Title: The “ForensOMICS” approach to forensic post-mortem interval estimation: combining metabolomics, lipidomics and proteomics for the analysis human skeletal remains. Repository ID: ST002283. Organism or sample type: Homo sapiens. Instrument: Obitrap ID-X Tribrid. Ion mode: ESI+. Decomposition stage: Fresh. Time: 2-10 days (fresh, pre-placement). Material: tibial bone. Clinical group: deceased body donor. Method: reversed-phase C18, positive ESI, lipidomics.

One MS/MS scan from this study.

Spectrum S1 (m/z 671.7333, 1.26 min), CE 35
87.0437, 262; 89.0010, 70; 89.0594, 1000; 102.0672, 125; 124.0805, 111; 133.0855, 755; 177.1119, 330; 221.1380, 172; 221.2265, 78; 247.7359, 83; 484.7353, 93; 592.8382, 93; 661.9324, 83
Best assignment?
By mass alone: 89.0594 C4H9O2+, 87.0437 C4H7O2+. Commonly read as 89.0594 (polyethylene glycol unit), though other structures fit.
